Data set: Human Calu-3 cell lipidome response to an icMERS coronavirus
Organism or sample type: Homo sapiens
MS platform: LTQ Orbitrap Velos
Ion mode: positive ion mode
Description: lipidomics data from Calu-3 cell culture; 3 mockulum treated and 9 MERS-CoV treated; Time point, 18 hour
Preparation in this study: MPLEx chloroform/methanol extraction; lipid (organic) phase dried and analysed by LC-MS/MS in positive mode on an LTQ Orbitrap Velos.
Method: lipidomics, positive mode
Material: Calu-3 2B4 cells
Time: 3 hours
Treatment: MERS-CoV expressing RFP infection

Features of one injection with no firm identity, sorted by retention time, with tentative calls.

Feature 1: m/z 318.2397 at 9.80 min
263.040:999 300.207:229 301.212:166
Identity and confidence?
Ion formula C18H33NNaO2+; adduct and structure open. This ion alone may not settle the call.

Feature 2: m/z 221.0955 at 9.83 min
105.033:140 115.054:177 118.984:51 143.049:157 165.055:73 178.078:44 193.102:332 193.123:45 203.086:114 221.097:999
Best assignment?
C16H13O+; most likely C16H12O as [M+H]+. No structure assigned.
Candidates for C16H12O [M+H]+, with the chance of each: 0.46 2,5-diphenylfuran, c1ccc(-c2ccc(-c3ccccc3)o2)cc1 | 0.54 none of these
Fragment ions: 221.097 C16H13O+ precursor | 203.086 C16H11+ (loss of H2O) | 193.102 C15H13+ (loss of CO) | 178.078 C14H10+• | 143.049 C10H7O+ (loss of C6H6) | 115.054 C9H7+ (loss of C7H6O) | 105.033 C7H5O+ (loss of C9H8)

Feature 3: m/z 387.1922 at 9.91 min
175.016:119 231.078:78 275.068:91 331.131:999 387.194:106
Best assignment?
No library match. Ranked ion formulas (unconfirmed): C19H32O6P+ 0.58; C24H28NaO3+ 0.09. If C19H32O6P+: main product ions: 331.131 C15H24O6P+, 275.068 C11H16O6P+, 231.078 C10H16O4P+, 175.016 C6H8O4P+. Neutral losses: C4H8 to 331.131.

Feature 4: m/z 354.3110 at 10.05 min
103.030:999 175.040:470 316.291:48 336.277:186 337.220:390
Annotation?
Likely siloxane background ion. This scan alone may not settle the call.

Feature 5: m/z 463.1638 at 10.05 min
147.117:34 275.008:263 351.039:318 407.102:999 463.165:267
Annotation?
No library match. Ranked ion formulas (unconfirmed): C20H33O8P2+ 0.36. Neutral losses: C4H8 to 407.102.

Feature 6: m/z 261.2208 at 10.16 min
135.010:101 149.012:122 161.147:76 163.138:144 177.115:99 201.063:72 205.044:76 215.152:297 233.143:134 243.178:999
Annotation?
Ion formula C18H29O+; adduct and structure open. This scan alone may not settle the call. Some main peaks are unassigned, so the spectrum may be mixed.

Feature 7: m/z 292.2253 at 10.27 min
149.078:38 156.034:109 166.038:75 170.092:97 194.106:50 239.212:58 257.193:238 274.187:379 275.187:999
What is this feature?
Tentative composition C18H30NO2+. This scan alone may not settle the call.

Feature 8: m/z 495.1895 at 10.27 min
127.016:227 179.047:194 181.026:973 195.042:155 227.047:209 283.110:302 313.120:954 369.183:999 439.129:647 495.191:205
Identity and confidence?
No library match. Ranked ion formulas (unconfirmed): C21H37O9P2+ 0.82. Top candidate: [M+H]+ of C21H36O9P2. If C21H37O9P2+: assigned ions: 439.129 C17H29O9P2+, 369.183 C19H30O5P+, 313.120 C15H22O5P+, 283.110 C14H20O4P+, 227.047 C10H12O4P+, 195.042 C6H12O5P+, 181.026 C5H10O5P+, 179.047 C6H12O4P+, 127.016 C2H8O4P+. Neutral losses: C4H8 to 439.129.

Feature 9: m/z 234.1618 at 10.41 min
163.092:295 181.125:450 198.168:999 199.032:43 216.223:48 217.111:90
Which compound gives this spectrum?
Tentative composition C12H25ClNO+. This scan alone may not settle the call. Some main peaks are unassigned, so the spectrum may be mixed.

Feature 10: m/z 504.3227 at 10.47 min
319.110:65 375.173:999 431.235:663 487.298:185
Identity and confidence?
Tentative composition C29H47NO4P+.
Candidates for C29H43O4P [M+NH4]+, with the chance of each: 0.47 CC(C)(C)c1cc2c(c(C(C)(C)C)c1)OP(=O)(O)Oc1c(cc(C(C)(C)C)cc1C(C)(C)C)C2 | 0.53 none of these
Fragment ions: 487.298 C29H44O4P+ (loss of NH3) | 431.235 C25H36O4P+ (loss of C4H11N) | 375.173 C21H28O4P+ (loss of C8H19N) | 319.110 C17H20O4P+ (loss of C12H27N)

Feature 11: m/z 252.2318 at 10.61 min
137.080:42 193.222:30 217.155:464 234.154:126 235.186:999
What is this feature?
Ion formula C16H30NO+; adduct and structure open. This scan alone may not settle the call. Some main peaks are unassigned, so the spectrum may be mixed.

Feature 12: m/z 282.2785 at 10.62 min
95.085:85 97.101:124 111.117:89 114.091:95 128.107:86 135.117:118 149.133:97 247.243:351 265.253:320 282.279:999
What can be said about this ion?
Tentatively the lipid FA 18:1 amide (C18H35NO, [M+H]+).
Fragment ions: 282.279 C18H36NO+ precursor | 265.253 C18H33O+ (loss of NH3) | 247.243 C18H31+ (loss of H2O + NH3) | 149.133 C11H17+ (loss of C7H19NO) | 135.117 C10H15+ (loss of C8H21NO) | 128.107 C7H14NO+ (loss of C11H22) | 114.091 C6H12NO+ (loss of C12H24) | 111.117 C8H15+ (loss of C10H21NO) | 97.101 C7H13+ (loss of C11H23NO) | 95.085 C7H11+ (loss of C11H25NO)

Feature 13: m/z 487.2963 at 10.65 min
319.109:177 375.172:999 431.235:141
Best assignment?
Tentatively CC(C)(C)c1cc2c(c(C(C)(C)C)c1)OP(=O)(O)Oc1c(cc(C(C)(C)C)cc1C(C)(C)C)C2 (C29H43O4P, [M+H]+).
Candidates for C29H43O4P [M+H]+, with the chance of each: 0.54 CC(C)(C)c1cc2c(c(C(C)(C)C)c1)OP(=O)(O)Oc1c(cc(C(C)(C)C)cc1C(C)(C)C)C2 | 0.04 CC(C)(C)c1ccc2c(C(C)(C)C)c1Cc1c(C(C)(C)C)ccc(c1C(C)(C)C)OP(=O)(O)O2 | 0.04 COP1(=O)Oc2c(cc(C(C)(C)C)cc2C(C)(C)C)-c2cc(C(C)(C)C)cc(C(C)(C)C)c2O1 | 0.04 CC(C)(C)c1cc2c(c(C(C)(C)C)c1)Cc1c(cc(C(C)(C)C)cc1C(C)(C)C)OP(=O)(O)O2 | 0.34 none of these
Fragment ions: 431.235 C25H36O4P+ (loss of C4H8) | 375.172 C21H28O4P+ (loss of C8H16) | 319.109 C17H20O4P+ (loss of C12H24)

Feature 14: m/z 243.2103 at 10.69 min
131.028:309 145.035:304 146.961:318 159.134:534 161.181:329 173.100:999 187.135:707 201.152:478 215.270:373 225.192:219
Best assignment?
Ion formula C18H27+; adduct and structure open. This scan alone may not settle the call. Some main peaks are unassigned, so the spectrum may be mixed.

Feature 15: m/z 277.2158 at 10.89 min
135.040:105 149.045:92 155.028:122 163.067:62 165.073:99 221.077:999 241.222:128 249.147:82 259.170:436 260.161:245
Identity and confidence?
Tentative composition C18H29O2+. This scan alone may not settle the call. Some main peaks are unassigned, so the spectrum may be mixed.

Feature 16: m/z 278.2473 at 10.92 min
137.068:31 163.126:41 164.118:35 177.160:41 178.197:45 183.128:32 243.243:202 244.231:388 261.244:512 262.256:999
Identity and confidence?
Tentative composition C18H32NO+. Some main peaks are unassigned, so the spectrum may be mixed.

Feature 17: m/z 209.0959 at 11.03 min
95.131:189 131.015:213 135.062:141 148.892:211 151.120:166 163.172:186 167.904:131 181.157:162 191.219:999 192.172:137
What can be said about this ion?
Tentative composition C15H13O+. This scan alone may not settle the call. Some main peaks are unassigned, so the spectrum may be mixed.

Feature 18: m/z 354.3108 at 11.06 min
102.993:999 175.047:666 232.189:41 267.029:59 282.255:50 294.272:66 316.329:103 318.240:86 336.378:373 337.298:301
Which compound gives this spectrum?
Likely siloxane background ion. This scan alone may not settle the call.

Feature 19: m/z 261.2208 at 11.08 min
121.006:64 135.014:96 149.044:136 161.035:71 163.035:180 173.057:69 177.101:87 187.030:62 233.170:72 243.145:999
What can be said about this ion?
Tentative composition C18H29O+. This scan alone may not settle the call. Some main peaks are unassigned, so the spectrum may be mixed.

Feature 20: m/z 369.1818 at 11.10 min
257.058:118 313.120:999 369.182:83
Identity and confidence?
Tentative composition C21H25N2O4+. This scan alone may not settle the call.

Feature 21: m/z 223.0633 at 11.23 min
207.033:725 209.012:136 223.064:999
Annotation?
Likely siloxane background ion.

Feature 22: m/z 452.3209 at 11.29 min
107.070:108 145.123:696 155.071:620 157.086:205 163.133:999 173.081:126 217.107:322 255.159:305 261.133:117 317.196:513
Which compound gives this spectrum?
Likely Bis[2-(2-butoxyethoxy)ethyl] hexandioate, CCCCOCCOCCOC(=O)CCCCC(=O)OCCOCCOCCCC (C22H42O8, [M+NH4]+).
Candidates for C22H42O8 [M+NH4]+, with the chance of each: 0.72 Bis[2-(2-butoxyethoxy)ethyl] hexandioate, CCCCOCCOCCOC(=O)CCCCC(=O)OCCOCCOCCCC | 0.07 bis[2-[2-(2-methylpropoxy)ethoxy]ethyl] hexanedioate, CC(C)COCCOCCOC(=O)CCCCC(=O)OCCOCCOCC(C)C | 0.03 bis[2-(2-butoxyethoxy)ethyl] 3-methylpentanedioate, CCCCOCCOCCOC(=O)CC(C)CC(=O)OCCOCCOCCCC | 0.18 none of these
Fragment ions: 217.107 C10H17O5+ | 173.081 C8H13O4+ | 163.133 C8H19O3+ (piece *OCCOCCOCCCC) | 157.086 C8H13O3+ | 155.071 C8H11O3+ | 145.123 C8H17O2+ (piece *CCOCCOCCCC) | 107.070 C4H11O3+

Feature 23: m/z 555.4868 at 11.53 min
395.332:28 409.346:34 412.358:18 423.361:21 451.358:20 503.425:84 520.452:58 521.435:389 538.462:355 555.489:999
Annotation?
Tentative composition C36H63N2O2+. This scan alone may not settle the call.

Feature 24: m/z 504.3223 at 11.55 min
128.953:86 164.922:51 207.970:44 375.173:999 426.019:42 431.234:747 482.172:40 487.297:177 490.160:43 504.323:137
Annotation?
Tentatively CC(C)(C)c1cc2c(c(C(C)(C)C)c1)OP(=O)(O)Oc1c(cc(C(C)(C)C)cc1C(C)(C)C)C2 (C29H43O4P, [M+NH4]+). This scan alone may not settle the call.
Candidates for C29H43O4P [M+NH4]+, with the chance of each: 0.57 CC(C)(C)c1cc2c(c(C(C)(C)C)c1)OP(=O)(O)Oc1c(cc(C(C)(C)C)cc1C(C)(C)C)C2 | 0.43 none of these
Fragment ions: 504.323 C29H47NO4P+ precursor | 487.297 C29H44O4P+ (loss of NH3) | 431.234 C25H36O4P+ (loss of C4H11N) | 375.173 C21H28O4P+ (loss of C8H19N)

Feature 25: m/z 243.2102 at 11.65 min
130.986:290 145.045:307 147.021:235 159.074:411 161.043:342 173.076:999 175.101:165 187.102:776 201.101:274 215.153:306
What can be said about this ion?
Ion formula C18H27+; adduct and structure open. This scan alone may not settle the call. Some main peaks are unassigned, so the spectrum may be mixed.

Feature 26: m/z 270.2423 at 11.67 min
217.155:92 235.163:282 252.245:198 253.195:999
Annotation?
Tentative composition C16H32NO2+. Some main peaks are unassigned, so the spectrum may be mixed.

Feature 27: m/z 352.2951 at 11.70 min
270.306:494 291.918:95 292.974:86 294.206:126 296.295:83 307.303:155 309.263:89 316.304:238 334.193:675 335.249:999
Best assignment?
Tentative composition C20H38N3O2+. This scan alone may not settle the call. Some main peaks are unassigned, so the spectrum may be mixed.

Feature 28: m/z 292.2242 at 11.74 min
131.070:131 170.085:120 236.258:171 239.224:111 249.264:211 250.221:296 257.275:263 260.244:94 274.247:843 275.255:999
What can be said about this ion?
Tentative composition C16H31NNaO2+. This ion alone may not settle the call. Some main peaks are unassigned, so the spectrum may be mixed.

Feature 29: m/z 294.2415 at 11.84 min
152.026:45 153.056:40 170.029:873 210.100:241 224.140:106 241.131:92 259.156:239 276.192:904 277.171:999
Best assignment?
Tentative composition C18H32NO2+. Some main peaks are unassigned, so the spectrum may be mixed.

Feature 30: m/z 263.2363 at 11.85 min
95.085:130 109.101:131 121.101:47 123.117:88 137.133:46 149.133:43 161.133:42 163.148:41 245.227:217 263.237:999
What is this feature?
Ion formula C18H31O+; adduct and structure open.
Fragment ions: 263.237 C18H31O+ precursor | 245.227 C18H29+ (loss of H2O) | 163.148 C12H19+ (loss of C6H12O) | 161.133 C12H17+ (loss of C6H14O) | 149.133 C11H17+ (loss of C7H14O) | 137.133 C10H17+ (loss of C8H14O) | 123.117 C9H15+ (loss of C9H16O) | 121.101 C9H13+ (loss of C9H18O) | 109.101 C8H13+ (loss of C10H18O) | 95.085 C7H11+ (loss of C11H20O)

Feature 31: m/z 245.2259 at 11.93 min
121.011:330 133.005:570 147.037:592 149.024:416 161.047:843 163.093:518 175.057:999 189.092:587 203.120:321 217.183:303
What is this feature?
Ion formula C18H29+; adduct and structure open. This scan alone may not settle the call. Some main peaks are unassigned, so the spectrum may be mixed.

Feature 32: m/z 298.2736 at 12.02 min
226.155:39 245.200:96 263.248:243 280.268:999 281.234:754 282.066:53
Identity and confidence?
Ion formula C18H36NO2+; adduct and structure open. This scan alone may not settle the call. Some main peaks are unassigned, so the spectrum may be mixed.

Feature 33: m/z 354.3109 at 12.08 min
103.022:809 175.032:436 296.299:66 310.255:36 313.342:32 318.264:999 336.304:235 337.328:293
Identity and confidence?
Likely siloxane background ion. This scan alone may not settle the call.

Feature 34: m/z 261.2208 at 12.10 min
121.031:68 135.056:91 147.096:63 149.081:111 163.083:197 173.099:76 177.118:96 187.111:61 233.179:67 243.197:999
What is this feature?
Ion formula C18H29O+; adduct and structure open. This scan alone may not settle the call. Some main peaks are unassigned, so the spectrum may be mixed.
